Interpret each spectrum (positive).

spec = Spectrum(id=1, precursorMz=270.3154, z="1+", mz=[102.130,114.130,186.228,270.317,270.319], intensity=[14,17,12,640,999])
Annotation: Tentative composition C18H40N+.

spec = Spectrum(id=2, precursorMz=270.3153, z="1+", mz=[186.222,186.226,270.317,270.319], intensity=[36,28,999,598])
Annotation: Tentative composition C18H40N+. This scan alone may not settle the call.
Peak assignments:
  186.222 = C12H28N+ (loss of C6H12)
  270.317 = precursor

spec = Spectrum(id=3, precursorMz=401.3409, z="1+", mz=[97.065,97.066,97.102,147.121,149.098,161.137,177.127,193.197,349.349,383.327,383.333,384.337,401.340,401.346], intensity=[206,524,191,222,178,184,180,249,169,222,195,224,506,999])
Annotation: Tentative composition C27H45O2+.

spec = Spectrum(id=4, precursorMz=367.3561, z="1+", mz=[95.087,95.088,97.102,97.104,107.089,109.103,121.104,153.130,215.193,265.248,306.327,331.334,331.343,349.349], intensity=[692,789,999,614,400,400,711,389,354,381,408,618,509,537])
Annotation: Tentative composition C24H47O2+. Some main peaks are unassigned, so the spectrum may be mixed.

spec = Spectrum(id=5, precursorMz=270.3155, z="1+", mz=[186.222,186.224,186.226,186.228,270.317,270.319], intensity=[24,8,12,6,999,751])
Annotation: Composition C18H40N+; not identified further.

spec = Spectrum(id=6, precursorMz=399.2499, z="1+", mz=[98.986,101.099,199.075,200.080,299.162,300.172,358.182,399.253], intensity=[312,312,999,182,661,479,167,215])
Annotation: Composition C18H40O7P+; not identified further.

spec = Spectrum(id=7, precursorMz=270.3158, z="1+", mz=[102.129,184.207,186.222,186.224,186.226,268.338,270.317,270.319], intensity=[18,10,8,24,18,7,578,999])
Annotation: Tentative composition C18H40N+.

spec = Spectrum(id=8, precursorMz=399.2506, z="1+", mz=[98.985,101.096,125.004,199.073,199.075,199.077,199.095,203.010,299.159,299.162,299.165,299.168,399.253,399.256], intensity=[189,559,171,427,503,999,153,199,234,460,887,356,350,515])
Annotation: Tentative composition C18H40O7P+.

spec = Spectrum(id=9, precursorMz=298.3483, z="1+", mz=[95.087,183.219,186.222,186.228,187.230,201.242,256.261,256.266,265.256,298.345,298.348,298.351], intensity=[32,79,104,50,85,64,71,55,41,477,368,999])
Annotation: Tentative composition C20H44N+.

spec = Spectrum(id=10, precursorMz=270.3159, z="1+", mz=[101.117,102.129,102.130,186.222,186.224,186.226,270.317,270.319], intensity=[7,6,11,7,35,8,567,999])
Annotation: Tentative composition C18H40N+. This scan alone may not settle the call.

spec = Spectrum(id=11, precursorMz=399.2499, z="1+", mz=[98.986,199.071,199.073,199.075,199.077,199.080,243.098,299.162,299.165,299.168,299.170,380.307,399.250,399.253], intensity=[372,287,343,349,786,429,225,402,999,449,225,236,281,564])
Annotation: Composition C18H40O7P+; not identified further. Some main peaks are unassigned, so the spectrum may be mixed.

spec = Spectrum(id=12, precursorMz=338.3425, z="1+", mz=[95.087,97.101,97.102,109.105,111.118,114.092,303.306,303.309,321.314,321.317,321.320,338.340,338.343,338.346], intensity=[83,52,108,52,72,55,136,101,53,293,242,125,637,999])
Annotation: A weak lead: FA 22:1 amide, C22H43NO, [M+H]+.
Peak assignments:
  95.087 = C7H11+
  97.101 = C7H13+
  97.102 = C7H13+
  111.118 = C8H15+
  114.092 = C6H12NO+
  303.306 = C22H39+ (loss of H2O + NH3)
  321.314 = C22H41O+ (loss of NH3)
  321.317 = C22H41O+ (loss of NH3)
  338.340 = precursor
  338.343 = precursor

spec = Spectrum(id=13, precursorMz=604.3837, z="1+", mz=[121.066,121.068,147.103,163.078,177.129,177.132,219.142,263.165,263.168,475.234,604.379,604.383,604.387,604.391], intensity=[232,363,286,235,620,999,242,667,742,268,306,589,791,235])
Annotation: Tentative composition C34H54NO8+.
Peak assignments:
  121.066 = C8H9O+
  263.165 = C16H23O3+
  475.234 = C26H35O8+
  604.379 = precursor
  604.383 = precursor
  604.387 = precursor
  604.391 = precursor

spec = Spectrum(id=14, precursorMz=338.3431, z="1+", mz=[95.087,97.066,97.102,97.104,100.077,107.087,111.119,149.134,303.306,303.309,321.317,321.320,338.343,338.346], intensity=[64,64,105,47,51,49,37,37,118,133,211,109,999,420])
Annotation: Likely the lipid FA 22:1 amide (C22H43NO, [M+H]+).

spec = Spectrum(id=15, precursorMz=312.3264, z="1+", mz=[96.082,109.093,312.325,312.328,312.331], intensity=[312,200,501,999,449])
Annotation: Tentative composition C20H42NO+. This scan alone may not settle the call.
Peak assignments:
  96.082 = C6H10N+
  312.325 = precursor
  312.328 = precursor
Possible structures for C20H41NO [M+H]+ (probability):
  Icosanamide, CCCCCCCCCCCCCCCCCCCC(N)=O (7%)
  N,N-dimethyloctadecanamide, CCCCCCCCCCCCCCCCCC(=O)N(C)C (3%)
  N-tetradecylhexanamide, CCCCCCCCCCCCCCNC(=O)CCCCC (3%)
  something else (87%)

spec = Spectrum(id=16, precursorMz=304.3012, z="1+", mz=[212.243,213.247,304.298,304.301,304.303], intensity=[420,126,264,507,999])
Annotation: Tentative composition C21H38N+. This scan alone may not settle the call.

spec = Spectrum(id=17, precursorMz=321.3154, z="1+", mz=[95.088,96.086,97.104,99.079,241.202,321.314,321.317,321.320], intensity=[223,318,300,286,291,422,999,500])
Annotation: Tentative composition C22H41O+. Another ion of the same compound would help confirm this.

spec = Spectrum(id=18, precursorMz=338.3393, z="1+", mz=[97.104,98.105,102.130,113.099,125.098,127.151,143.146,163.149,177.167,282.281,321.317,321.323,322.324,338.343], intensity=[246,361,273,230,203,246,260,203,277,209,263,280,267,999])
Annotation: Tentative composition C22H44NO+. This scan alone may not settle the call.

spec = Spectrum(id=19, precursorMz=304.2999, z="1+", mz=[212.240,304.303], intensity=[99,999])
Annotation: Tentative composition C21H38N+.

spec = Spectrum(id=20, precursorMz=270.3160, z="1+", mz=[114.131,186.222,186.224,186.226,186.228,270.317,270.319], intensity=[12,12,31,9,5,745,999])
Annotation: Composition C18H40N+; not identified further. This scan alone may not settle the call.

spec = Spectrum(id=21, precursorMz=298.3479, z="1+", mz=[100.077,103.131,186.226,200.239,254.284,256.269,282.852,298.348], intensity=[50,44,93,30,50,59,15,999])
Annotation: Tentative composition C20H44N+.

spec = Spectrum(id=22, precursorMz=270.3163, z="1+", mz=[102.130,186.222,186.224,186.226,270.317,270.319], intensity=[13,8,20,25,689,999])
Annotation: Composition C18H40N+; not identified further. This scan alone may not settle the call.

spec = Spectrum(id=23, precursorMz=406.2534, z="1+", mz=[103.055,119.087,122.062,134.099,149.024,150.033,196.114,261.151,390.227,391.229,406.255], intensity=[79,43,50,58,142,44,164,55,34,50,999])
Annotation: Tentative composition C30H32N+.

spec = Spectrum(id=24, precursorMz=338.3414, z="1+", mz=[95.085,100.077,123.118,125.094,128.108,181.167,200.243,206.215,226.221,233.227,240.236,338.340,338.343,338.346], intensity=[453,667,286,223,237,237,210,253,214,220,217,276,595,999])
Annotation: A weak lead: FA 22:1 amide, C22H43NO, [M+H]+. This scan alone may not settle the call.
Peak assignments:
  95.085 = C7H11+
  100.077 = C5H10NO+
  123.118 = C9H15+
  125.094 = C8H13O+
  128.108 = C7H14NO+
  338.340 = precursor
  338.343 = precursor

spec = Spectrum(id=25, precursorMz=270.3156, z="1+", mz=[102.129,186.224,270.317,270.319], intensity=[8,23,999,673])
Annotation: Composition C18H40N+; not identified further.

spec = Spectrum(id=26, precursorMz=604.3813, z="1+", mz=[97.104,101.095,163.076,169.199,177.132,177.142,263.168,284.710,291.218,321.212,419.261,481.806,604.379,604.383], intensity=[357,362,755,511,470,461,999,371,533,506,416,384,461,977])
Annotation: Tentative composition C34H54NO8+.
Peak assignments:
  101.095 = C6H13O+
  163.076 = C10H11O2+
  291.218 = C15H31O5+
  419.261 = C21H39O8+
  604.379 = precursor
  604.383 = precursor

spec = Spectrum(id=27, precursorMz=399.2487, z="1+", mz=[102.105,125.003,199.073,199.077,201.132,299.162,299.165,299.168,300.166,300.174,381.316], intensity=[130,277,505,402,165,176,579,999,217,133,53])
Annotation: Tentative composition C18H40O7P+. Some main peaks are unassigned, so the spectrum may be mixed.

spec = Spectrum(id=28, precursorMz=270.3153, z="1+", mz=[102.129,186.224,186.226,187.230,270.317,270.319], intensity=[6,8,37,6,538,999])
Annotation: Tentative composition C18H40N+.

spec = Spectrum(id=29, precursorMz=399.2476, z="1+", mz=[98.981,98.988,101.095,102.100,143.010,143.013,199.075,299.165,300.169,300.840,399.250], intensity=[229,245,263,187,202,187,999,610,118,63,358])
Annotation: Composition C18H40O7P+; not identified further.

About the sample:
Organisms in the study include: Penicillium atramentosum, Vibrio cholerae O1 biovar El Tor
Instrument: timsTOF fleX
Preparation in this study: LC-TIMS-MS/MS and MALDI-TIMS-qTOF imaging on a timsTOF fleX; samples at 1 mg/mL in methanol.
Method: timsTOF fleX
Project: TIMSCONVERT Raw Data LC-TIMS-MS/MS MALDI-TIMS-qTOF-DD MAALDI-TIMS-qTOF-IMS
